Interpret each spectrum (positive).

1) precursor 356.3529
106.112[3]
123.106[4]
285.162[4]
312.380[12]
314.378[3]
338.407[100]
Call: Composition C22H46NO2+; not identified further. Much of the strong signal is not assigned to this ion. Elutes at 1659 s.

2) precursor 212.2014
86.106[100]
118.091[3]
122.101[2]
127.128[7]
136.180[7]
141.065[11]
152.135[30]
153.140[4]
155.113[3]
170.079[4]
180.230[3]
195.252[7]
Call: Best ion formula, uncertain: C13H26NO+. Much of the strong signal is not assigned to this ion. Elutes at 1653 s.

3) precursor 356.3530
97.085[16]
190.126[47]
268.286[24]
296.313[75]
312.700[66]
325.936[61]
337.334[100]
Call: Composition C22H46NO2+; not identified further. Much of the strong signal is not assigned to this ion. Elutes at 1642 s.

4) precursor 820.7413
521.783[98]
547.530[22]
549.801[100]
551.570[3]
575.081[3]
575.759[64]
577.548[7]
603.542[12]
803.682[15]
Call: Best ion formula, uncertain: C51H98NO6+. This scan alone may not settle the call. Much of the strong signal is not assigned to this ion. Elutes at 1636 s.

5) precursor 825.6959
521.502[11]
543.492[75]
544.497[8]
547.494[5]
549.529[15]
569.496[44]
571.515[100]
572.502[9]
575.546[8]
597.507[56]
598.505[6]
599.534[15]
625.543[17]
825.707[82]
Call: Composition C51H94NaO6+; not identified further. This scan alone may not settle the call. Elutes at 1638 s.

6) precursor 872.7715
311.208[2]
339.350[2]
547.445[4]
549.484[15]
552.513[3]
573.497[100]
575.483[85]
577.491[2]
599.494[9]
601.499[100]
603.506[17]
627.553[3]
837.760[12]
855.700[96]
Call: Composition C55H102NO6+; not identified further. Much of the strong signal is not assigned to this ion. Elutes at 1643 s.

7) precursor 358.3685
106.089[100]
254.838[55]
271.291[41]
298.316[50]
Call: Composition C22H48NO2+; not identified further. Elutes at 1627 s.

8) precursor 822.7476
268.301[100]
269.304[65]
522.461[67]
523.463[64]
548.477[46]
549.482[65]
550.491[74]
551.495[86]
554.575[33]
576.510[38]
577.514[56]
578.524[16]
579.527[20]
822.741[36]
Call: Best ion formula, uncertain: C51H98NO6+. The selected precursor is its M+2 isotope peak. Elutes at 1640 s.

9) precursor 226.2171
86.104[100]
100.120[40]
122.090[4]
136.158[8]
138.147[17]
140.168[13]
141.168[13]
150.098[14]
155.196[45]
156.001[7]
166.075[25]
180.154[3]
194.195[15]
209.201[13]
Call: Best ion formula, uncertain: C14H28NO+. This scan alone may not settle the call. Much of the strong signal is not assigned to this ion. Elutes at 1645 s.

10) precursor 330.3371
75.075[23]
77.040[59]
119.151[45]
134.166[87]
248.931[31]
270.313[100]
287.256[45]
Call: Best ion formula, uncertain: C20H44NO2+. Much of the strong signal is not assigned to this ion. Elutes at 1651 s.

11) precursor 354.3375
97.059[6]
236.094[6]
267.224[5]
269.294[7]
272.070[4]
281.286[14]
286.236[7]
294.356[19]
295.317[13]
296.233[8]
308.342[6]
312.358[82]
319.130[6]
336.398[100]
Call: Best ion formula, uncertain: C22H44NO2+. Much of the strong signal is not assigned to this ion. Elutes at 1635 s.

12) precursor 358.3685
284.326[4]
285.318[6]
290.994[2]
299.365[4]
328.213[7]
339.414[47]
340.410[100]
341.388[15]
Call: Best ion formula, uncertain: C22H48NO2+. Much of the strong signal is not assigned to this ion. Elutes at 1655 s.

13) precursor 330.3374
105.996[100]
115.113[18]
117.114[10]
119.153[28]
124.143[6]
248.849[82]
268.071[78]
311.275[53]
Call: Best ion formula, uncertain: C20H44NO2+. Much of the strong signal is not assigned to this ion. Elutes at 1633 s.

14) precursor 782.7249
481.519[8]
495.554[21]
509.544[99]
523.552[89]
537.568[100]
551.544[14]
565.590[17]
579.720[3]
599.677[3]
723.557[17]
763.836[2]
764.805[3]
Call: Best ion formula, uncertain: C48H96NO6+. Elutes at 1656 s.

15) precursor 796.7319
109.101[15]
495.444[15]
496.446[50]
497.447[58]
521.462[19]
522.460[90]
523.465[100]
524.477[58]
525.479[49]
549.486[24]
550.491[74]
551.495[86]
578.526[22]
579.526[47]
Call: Best ion formula, uncertain: C49H96NO6+. The selected precursor is its M+2 isotope peak. Elutes at 1640 s.

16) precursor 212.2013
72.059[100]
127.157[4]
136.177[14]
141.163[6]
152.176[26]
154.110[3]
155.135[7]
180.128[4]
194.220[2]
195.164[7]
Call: Composition C13H26NO+; not identified further. This scan alone may not settle the call. Much of the strong signal is not assigned to this ion. Elutes at 1632 s.

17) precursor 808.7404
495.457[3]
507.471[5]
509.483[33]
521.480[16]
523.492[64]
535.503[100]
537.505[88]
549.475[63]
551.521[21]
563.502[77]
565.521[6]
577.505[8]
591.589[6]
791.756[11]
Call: Composition C50H98NO6+; not identified further. Elutes at 1657 s.

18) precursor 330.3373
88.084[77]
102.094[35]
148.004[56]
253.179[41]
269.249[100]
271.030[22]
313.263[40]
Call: Best ion formula, uncertain: C20H44NO2+. Much of the strong signal is not assigned to this ion. Elutes at 1642 s.

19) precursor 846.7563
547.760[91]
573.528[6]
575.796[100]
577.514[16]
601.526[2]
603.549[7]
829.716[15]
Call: Best ion formula, uncertain: C53H100NO6+. This scan alone may not settle the call. Elutes at 1638 s.

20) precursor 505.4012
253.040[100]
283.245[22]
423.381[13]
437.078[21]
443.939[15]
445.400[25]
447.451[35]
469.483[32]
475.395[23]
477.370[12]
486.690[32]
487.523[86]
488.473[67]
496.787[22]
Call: Best ion formula, uncertain: C30H53N2O4+. Much of the strong signal is not assigned to this ion. Elutes at 1634 s.

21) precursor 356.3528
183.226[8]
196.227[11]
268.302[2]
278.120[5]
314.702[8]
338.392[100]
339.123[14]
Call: Composition C22H46NO2+; not identified further. Much of the strong signal is not assigned to this ion. Elutes at 1650 s.

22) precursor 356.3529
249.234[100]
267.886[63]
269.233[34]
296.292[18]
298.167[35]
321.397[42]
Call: Best ion formula, uncertain: C22H46NO2+. Elutes at 1631 s.

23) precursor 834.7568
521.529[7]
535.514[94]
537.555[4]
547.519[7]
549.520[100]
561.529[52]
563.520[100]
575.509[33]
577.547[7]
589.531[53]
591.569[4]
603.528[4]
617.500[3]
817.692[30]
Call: Best ion formula, uncertain: C52H100NO6+. This scan alone may not settle the call. Elutes at 1652 s.

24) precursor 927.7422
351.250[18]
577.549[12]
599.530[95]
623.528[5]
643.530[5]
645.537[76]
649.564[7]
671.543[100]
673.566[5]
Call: Composition C59H100NaO6+; not identified further. This scan alone may not settle the call. Elutes at 1652 s.

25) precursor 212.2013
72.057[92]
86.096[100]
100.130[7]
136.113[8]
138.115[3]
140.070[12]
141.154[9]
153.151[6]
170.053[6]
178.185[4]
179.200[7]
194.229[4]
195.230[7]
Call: Best ion formula, uncertain: C13H26NO+. Estimated probability 0.87. Elutes at 1662 s.
Annotated peaks: m/z 86.096 C5H12N+

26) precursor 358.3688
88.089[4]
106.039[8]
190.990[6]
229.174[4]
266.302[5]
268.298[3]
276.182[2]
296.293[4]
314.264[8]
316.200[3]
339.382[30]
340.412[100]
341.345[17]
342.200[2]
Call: Best ion formula, uncertain: C22H48NO2+. Elutes at 1636 s.

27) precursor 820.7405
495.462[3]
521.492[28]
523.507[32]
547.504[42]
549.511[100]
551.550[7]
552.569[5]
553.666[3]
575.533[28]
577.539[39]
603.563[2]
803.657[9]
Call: Composition C51H98NO6+; not identified further. This scan alone may not settle the call. Elutes at 1646 s.

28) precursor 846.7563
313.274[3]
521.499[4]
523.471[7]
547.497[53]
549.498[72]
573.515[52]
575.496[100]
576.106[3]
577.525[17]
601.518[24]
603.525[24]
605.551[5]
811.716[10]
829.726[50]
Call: Composition C53H100NO6+; not identified further. Elutes at 1647 s.

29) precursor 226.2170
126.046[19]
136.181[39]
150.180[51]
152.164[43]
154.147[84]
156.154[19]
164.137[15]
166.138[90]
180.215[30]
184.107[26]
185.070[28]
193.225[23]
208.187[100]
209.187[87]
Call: Best ion formula, uncertain: C14H28NO+. This scan alone may not settle the call. Much of the strong signal is not assigned to this ion. Elutes at 1633 s.

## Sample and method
Sample origin: Homo sapiens
Instrument: LTQ Orbitrap Velos
This injection: material: cells; strain: HEK293T; time: 48 h; treatment: viral protein E plasmid
Dataset: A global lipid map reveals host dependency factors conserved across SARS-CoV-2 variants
